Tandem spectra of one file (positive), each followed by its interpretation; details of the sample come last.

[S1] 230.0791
* 86.0966   100
* 135.1170   59
* 121.1014   58 C9H13+
* 167.1069   55
* 72.0811   49 C4H10N+
* 149.0963   46 C10H13O+ loss of CNNaO2
* 133.1014   43 C10H13+ loss of CNNaO3
* 195.1019   37
* 230.0791   37 precursor
* 213.1122   36
* 111.0807   33 C7H11O+
* 83.0856   30 C6H11+
* 107.0856   30 C8H11+
* 81.0701   29 C6H9+
* 123.0806   29 C8H11O+
* 93.0700   28 C7H9+
* 71.0495   28 C4H7O+
* 131.0861   27 C10H11+ loss of CH2NNaO3
* 113.0599   26 C6H9O2+
* 169.0863   26
* 116.0708   26 C5H10NO2+
* 155.0705   25 C8H11O3+ loss of C3H2NNa
* 69.0702   25 C5H9+
* 119.0858   25 C9H11+
* 99.0442   24 C5H7O2+
* 95.0857   24 C7H11+
* 67.0546   23 C5H7+
* 147.1171   22
Call: C11H13NNaO3+; most likely C11H13NO3 as [M+Na]+. No structure assigned. Another ion of the same compound would help confirm this. (p = 0.86). tR 2.7 min.

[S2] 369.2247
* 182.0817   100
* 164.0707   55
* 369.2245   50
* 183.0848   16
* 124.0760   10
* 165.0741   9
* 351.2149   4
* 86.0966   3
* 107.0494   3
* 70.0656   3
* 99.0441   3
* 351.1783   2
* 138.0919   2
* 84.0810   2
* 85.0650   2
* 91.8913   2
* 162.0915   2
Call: Ion formula probably C18H34NaO6+. This scan alone may not settle the call. Much of the strong signal is not assigned to this ion. tR 2.7 min.

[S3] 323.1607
* 164.0707   100 C9H10NO2+
* 182.0816   92 C9H12NO3+
* 124.0760   20 C7H10NO+
* 165.0742   10
* 183.0850   9
* 136.0761   8 C8H10NO+
Call: Ion formula probably C16H23N2O5+. (p = 0.51). tR 2.7 min.

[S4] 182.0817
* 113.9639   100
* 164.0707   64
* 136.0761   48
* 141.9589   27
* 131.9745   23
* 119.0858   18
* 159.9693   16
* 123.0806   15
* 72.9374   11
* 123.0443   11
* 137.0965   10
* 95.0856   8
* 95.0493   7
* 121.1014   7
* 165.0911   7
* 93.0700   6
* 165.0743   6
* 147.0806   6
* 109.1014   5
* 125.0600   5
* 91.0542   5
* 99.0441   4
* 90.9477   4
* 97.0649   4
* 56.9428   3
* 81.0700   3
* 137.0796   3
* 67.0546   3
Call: C9H12NO3+; most likely C9H11NO3 as [M+H]+. No structure assigned. Much of the strong signal is not assigned to this ion. tR 2.7 min.

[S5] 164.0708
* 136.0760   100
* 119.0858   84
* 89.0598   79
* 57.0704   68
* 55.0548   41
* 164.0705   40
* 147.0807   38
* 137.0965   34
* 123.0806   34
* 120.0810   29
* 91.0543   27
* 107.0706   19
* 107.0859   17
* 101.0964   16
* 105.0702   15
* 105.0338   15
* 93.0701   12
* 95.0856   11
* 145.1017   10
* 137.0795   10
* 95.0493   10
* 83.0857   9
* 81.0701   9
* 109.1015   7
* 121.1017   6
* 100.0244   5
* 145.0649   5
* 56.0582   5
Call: Composition C9H10NO2+; not identified further. tR 2.7 min.

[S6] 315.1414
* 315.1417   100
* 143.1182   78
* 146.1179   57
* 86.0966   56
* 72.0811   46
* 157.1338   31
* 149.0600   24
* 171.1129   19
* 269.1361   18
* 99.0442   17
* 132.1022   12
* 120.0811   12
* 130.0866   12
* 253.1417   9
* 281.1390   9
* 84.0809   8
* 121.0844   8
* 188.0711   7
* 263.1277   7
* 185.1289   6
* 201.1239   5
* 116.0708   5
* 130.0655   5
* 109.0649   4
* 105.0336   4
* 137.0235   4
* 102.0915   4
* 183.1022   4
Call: Neutral losses: CH2O2 to 269.1361. Candidate ion formulas, none certain: C11H19N6O5+, score 0.69. The first would be C11H18N6O5 as [M+H]+. Under C11H19N6O5+: fragment formulas: 269.1361 C10H17N6O3+, 253.1417 C10H17N6O2+, 201.1239 C9H17N2O3+, 185.1289 C9H17N2O2+, 171.1129 C8H15N2O2+, 157.1338 C8H17N2O+, 146.1179 C7H16NO2+, 143.1182 C7H15N2O+, 137.0235 C7H5O3+, 132.1022 C6H14NO2+, 130.0866 C6H12NO2+, 120.0811 C8H10N+, 116.0708 C5H10NO2+, 109.0649 C7H9O+, 105.0336 C7H5O+, 102.0915 C5H12NO+, 99.0442 C5H7O2+, 86.0966 C5H12N+, 84.0809 C5H10N+, 72.0811 C4H10N+. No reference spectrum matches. tR 2.7 min.

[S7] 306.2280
* 59.0496   100 C3H7O+
* 283.0266   98
* 265.0159   97
* 164.0707   90
* 176.0709   58
* 123.0807   49 C8H11O+
* 243.1592   47 C13H23O4+ loss of C2H9NO
* 207.1385   46 C13H19O2+ loss of C2H13NO3
* 99.0441   40 C5H7O2+
* 163.1231   37
* 125.0965   37 C8H13O+
* 149.0962   34 C10H13O+
* 133.1015   34 C10H13+
* 225.1486   34 C13H21O3+ loss of C2H11NO2
* 153.0913   33 C9H13O2+
* 86.0966   33
* 253.1441   32
* 121.1015   32 C9H13+
* 119.0858   32 C9H11+
* 109.0650   31 C7H9O+
* 130.0654   31
* 182.0818   29
* 271.1546   29
* 146.0969   27
* 97.0649   27 C6H9O+
* 67.0546   27 C5H7+
* 165.0744   26
* 83.0857   26 C6H11+
Call: Ion formula probably C15H32NO5+. This scan alone may not settle the call. (p = 0.76). tR 2.7 min.

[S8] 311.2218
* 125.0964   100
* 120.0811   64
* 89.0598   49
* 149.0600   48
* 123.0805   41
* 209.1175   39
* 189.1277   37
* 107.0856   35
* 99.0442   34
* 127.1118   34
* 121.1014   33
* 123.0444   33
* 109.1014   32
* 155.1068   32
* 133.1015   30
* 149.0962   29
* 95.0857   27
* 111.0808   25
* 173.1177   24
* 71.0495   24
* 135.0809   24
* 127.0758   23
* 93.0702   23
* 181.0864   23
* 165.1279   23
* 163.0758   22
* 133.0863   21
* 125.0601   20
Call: Small ions: 173.1177 C9H17O3+, 165.1279 C11H17O+, 155.1068 C9H15O2+, 149.0962 C10H13O+, 135.0809 C9H11O+, 133.1015 C10H13+, 133.0863 C6H13O3+, 127.1118 C8H15O+, 127.0758 C7H11O2+, 125.0964 C8H13O+, 125.0601 C7H9O2+, 123.0805 C8H11O+, 123.0444 C7H7O2+, 121.1014 C9H13+, 120.0811 C8H10N+, 111.0808 C7H11O+, 109.1014 C8H13+, 107.0856 C8H11+, 99.0442 C5H7O2+, 95.0857 C7H11+, 93.0702 C7H9+, 89.0598 C4H9O2+, 71.0495 C4H7O+. Commonly read as 133.0863 (polyethylene glycol unit), 120.0811 (phenylalanine immonium), 89.0598 (polyethylene glycol unit), though other structures fit. No formula scored well. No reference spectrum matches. tR 2.8 min.

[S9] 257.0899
* 257.0899   100 precursor
* 153.0912   13 C9H13O2+
* 137.1329   8
* 242.1055   8
* 81.0701   7 C6H9+
* 95.0856   5 C7H11+
* 99.0441   4 C5H7O2+
* 107.0858   4 C8H11+
* 137.0964   4 C9H13O+
* 133.1015   4 C10H13+
* 223.1330   4
* 93.0699   3 C7H9+
* 212.1282   3
* 125.0965   3 C8H13O+
* 181.0862   3 C10H13O3+ loss of C2HN2Na
* 95.0492   3 C6H7O+
* 72.0811   3 C4H10N+
* 240.1594   3
* 111.0807   3 C7H11O+
* 89.0599   3
* 135.0805   3 C9H11O+
* 109.0650   3 C7H9O+
* 116.0709   3 C5H10NO2+
* 161.0962   3 C11H13O+ loss of CHN2NaO2
* 137.0600   2 C8H9O2+
* 119.0858   2 C9H11+
* 101.0599   2 C5H9O2+
* 71.0494   2 C4H7O+
Call: C12H14N2NaO3+; most likely C12H14N2O3 as [M+Na]+. No structure assigned. This scan alone may not settle the call. (p = 0.71). tR 2.8 min.

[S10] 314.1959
* 149.0599   100 C9H9O2+
* 245.0472   38
* 281.1382   29
* 107.0493   28 C7H7O+
* 221.1175   24 C13H17O3+ loss of C3H11NO2
* 209.1180   23 C12H17O3+
* 109.0650   23 C7H9O+
* 97.0649   20 C6H9O+
* 81.0701   18 C6H9+
* 111.0807   17 C7H11O+
* 70.0655   17 C4H8N+
* 93.0700   16 C7H9+
* 120.0810   16 C8H10N+
* 153.0913   16 C9H13O2+
* 86.0965   15 C5H12N+
* 125.0600   15 C7H9O2+
* 99.0442   15 C5H7O2+
* 95.0856   14 C7H11+
* 135.0806   14 C9H11O+
* 107.0857   13 C8H11+
* 191.1071   13
* 72.0811   13 C4H10N+
* 175.1121   13
* 263.1275   13
* 127.1119   13 C8H15O+
* 123.0807   12 C8H11O+
* 74.0967   12 C4H12N+
* 127.0757   12 C7H11O2+
Call: Ion formula probably C16H28NO5+. This scan alone may not settle the call. (p = 0.73). tR 2.8 min.

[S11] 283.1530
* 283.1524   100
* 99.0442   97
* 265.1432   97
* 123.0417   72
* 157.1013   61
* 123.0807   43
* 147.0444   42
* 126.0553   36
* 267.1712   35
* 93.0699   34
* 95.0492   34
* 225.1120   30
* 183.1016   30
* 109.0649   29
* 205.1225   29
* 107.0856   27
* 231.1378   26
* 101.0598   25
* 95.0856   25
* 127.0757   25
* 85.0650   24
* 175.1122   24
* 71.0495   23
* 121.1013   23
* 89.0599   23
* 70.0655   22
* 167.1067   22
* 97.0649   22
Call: Neutral losses: H2O to 265.1432, C6H10O5 to 121.1013. Small ions: 157.1013 C12H13+, 127.0757 C7H11O2+, 123.0807 C8H11O+, 121.1013 C9H13+, 109.0649 C7H9O+, 107.0856 C8H11+, 101.0598 C5H9O2+, 99.0442 C5H7O2+, 97.0649 C6H9O+, 95.0856 C7H11+, 95.0492 C6H7O+, 93.0699 C7H9+, 89.0599 C4H9O2+, 85.0650 C5H9O+, 71.0495 C4H7O+, 70.0655 C4H8N+. Commonly read as 89.0599 (polyethylene glycol unit), 70.0655 (proline immonium), though other structures fit. No formula scored well. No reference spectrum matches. tR 2.8 min.

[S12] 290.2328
* 227.1644   100 C13H23O3+ loss of C2H9NO
* 127.1121   58 C8H15O+
* 109.1014   52 C8H13+
* 209.1539   49 C13H21O2+ loss of C2H11NO2
* 123.0807   21 C8H11O+
* 109.0651   18 C7H9O+
* 135.0806   17 C9H11O+
* 246.1126   16
* 85.0650   16 C5H9O+
* 153.0911   15 C9H13O2+
* 191.1432   15 C13H19O+ loss of C2H13NO3
* 228.1682   15
* 151.1119   14 C10H15O+
* 133.1015   14 C10H13+
* 121.1017   13 C9H13+
* 107.0859   13 C8H11+
* 99.0443   12 C5H7O2+
* 99.0807   10 C6H11O+
* 167.1071   10
* 170.0973   9
* 127.0758   9 C7H11O2+
* 245.0929   9
* 169.1229   9
* 71.0496   9 C4H7O+
* 81.0703   8 C6H9+
* 97.0651   8 C6H9O+
* 145.1015   8 C11H13+
* 137.0965   8 C9H13O+
Call: C15H32NO4+; most likely C15H28O4 as [M+NH4]+. No structure assigned. (p = 0.83). tR 2.8 min.

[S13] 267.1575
* 267.1569   100 precursor
* 99.0442   24 C5H7O2+
* 249.1123   12
* 249.1481   6
* 149.0963   6 C10H13O+
* 109.0650   6 C7H9O+
* 93.0700   5 C7H9+
* 191.1071   5
* 123.0805   5 C8H11O+
* 173.0962   5
* 127.0756   5 C7H11O2+
* 189.1279   5 C13H17O+ loss of H7NaO3
* 85.0650   4 C5H9O+
* 83.0493   4 C5H7O+
* 111.0807   4 C7H11O+
* 167.1068   4 C10H15O2+
* 133.1014   4 C10H13+
* 107.0858   4 C8H11+
* 122.0715   4
* 105.0701   4 C8H9+
* 153.0912   4 C9H13O2+
* 171.1170   4 C13H15+ loss of H9NaO4
* 135.0807   3 C9H11O+
* 71.0495   3 C4H7O+
* 97.0650   3 C6H9O+
* 131.0859   3 C10H11+
* 125.0963   3 C8H13O+
* 121.1016   3 C9H13+
Call: C13H24NaO4+; most likely C13H24O4 as [M+Na]+. No structure assigned. This scan alone may not settle the call. (p = 0.71). tR 2.8 min.

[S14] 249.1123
* 249.1122   100 precursor
* 93.0700   31 C7H9+
* 133.1015   29 C10H13+
* 186.0919   24
* 159.0805   23 C11H11O+ loss of C3H6O3
* 151.1120   23 C10H15O+ loss of C4H2O3
* 148.1122   20
* 107.0857   19 C8H11+
* 109.0651   18 C7H9O+
* 85.0650   17 C5H9O+
* 105.0701   17 C8H9+
* 59.0497   16 C3H7O+
* 187.0758   16 C12H11O2+ loss of C2H6O2
* 95.0856   15 C7H11+
* 123.0807   15 C8H11O+
* 81.0701   14 C6H9+
* 119.0858   14 C9H11+
* 175.1121   13 C12H15O+ loss of C2H2O3
* 135.0806   13 C9H11O+
* 99.0442   12 C5H7O2+
* 129.0702   12 C10H9+
* 169.1226   12
* 131.0858   12 C10H11+
* 204.0786   11 C12H12O3+•
* 80.0497   10
* 191.1072   10 C12H15O2+ loss of C2H2O2
* 233.1178   10
* 99.0806   10 C6H11O+
Call: Ion formula probably C14H17O4+. (p = 0.76). tR 2.9 min.

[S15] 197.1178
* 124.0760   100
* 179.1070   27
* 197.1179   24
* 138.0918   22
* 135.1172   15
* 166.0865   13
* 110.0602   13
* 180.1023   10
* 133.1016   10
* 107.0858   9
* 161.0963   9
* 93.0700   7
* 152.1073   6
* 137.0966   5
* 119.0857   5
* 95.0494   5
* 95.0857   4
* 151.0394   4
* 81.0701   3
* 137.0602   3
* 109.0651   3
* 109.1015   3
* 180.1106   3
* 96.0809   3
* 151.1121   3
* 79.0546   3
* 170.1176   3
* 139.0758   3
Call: Composition C11H17O3+; not identified further. Much of the strong signal is not assigned to this ion. tR 2.9 min.

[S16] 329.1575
* 177.0550   100 C10H9O3+
* 145.0288   18 C9H5O2+
* 149.0600   10 C9H9O2+
* 191.0558   5 C7H11O6+
* 178.0583   4
* 98.0966   4
* 99.0441   4 C5H7O2+
* 184.0430   4
* 312.1229   4
* 125.0965   3
* 86.0965   3
* 123.0804   3
* 132.0426   3
* 209.1175   3
* 127.0760   3
* 204.0633   3
* 72.0815   3
* 84.0814   2
* 107.0861   2
* 105.0704   2
* 284.2216   2
* 312.2521   2
* 137.0967   2
* 109.0652   2
* 111.0809   2
* 95.0860   2
* 147.1173   2
* 215.1392   2
Call: Ion formula probably C14H26NaO7+. Another ion of the same compound would help confirm this. (p = 0.82). tR 2.9 min.

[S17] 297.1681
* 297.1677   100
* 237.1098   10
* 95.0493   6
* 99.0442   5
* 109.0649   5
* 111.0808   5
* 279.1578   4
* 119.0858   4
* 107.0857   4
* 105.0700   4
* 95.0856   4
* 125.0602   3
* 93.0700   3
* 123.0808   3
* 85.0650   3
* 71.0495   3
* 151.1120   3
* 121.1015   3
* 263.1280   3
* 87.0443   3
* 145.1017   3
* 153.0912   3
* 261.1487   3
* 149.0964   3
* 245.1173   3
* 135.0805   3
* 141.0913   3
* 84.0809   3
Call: Neutral losses: H2O to 279.1578. Small ions: 151.1120 C10H15O+, 149.0964 C10H13O+, 145.1017 C11H13+, 141.0913 C8H13O2+, 135.0805 C9H11O+, 123.0808 C8H11O+, 121.1015 C9H13+, 119.0858 C9H11+, 111.0808 C7H11O+, 109.0649 C7H9O+, 107.0857 C8H11+, 105.0700 C8H9+, 99.0442 C5H7O2+, 95.0856 C7H11+, 95.0493 C6H7O+, 93.0700 C7H9+, 87.0443 C4H7O2+, 85.0650 C5H9O+, 84.0809 C5H10N+, 71.0495 C4H7O+. Commonly read as 84.0809 (lysine or pipecolate immonium), though other structures fit. No formula scored well. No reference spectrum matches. tR 2.9 min.

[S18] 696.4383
* 89.0598   100 C4H9O2+ (*CCOCCO)
* 133.0863   56 C6H13O3+ (*CCOCCOCCO)
* 87.0442   17 C4H7O2+
* 177.1123   10 C8H17O4+ (*CCOCCOCCOCCO)
* 70.0655   8
* 90.0632   4
* 131.0708   4 C6H11O3+
* 134.0899   4
* 504.3325   3
* 202.8312   3
* 350.9037   3
* 156.0757   3
* 147.0917   2
* 417.8376   2
* 116.0711   2
* 210.0877   2
* 158.8263   2
* 153.0699   2
* 224.0533   2
Call: Likely HO-PEG15-OH, OCCOCCOCCOCCOCCOCCOCCOCCOCCOCCOCCOCCOCCOCCOCCO (C30H62O16, [M+NH4]+). Class: Organooxygen compounds. (p = 0.87). tR 2.9 min.
Ranked candidates for C30H62O16 [M+NH4]+: HO-PEG15-OH, OCCOCCOCCOCCOCCOCCOCCOCCOCCOCCOCCOCCOCCOCCOCCO, p=87% | other, p=13%

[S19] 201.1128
* 137.0965   100 C9H13O+ loss of CH2O2 + H2O
* 119.0858   94 C9H11+ loss of CH6O4
* 201.1127   49 precursor
* 95.0856   22 C7H11+
* 184.1337   20
* 101.0235   18 C4H5O3+
* 109.1014   18 C8H13+ loss of C2H4O4
* 91.0543   15 C7H7+
* 165.0913   12 C10H13O2+ loss of 2 H2O
* 93.0700   12 C7H9+
* 147.0807   10 C10H11O+ loss of 3 H2O
* 120.0892   10
* 138.0998   10
* 121.1014   9 C9H13+ loss of CH4O4
* 155.1069   7 C9H15O2+ loss of CH2O2
* 67.0546   6 C5H7+
* 167.1070   6
* 183.1020   5 C10H15O3+ loss of H2O
* 139.1120   5 C9H15O+ loss of CH2O3
* 123.0808   4
* 81.0701   4
* 149.0964   3
* 138.1281   3
* 156.1383   3
* 55.0184   2
* 107.0855   2
* 166.1230   2
* 105.0701   2
Call: C10H17O4+; most likely C10H16O4 as [M+H]+. No structure assigned. (p = 0.84). tR 2.9 min.

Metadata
Species: Homo sapiens
Instrument: Q Exactive
Study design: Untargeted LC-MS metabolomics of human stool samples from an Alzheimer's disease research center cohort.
Material: stool
Project: U19 Stanford ADRC Samples
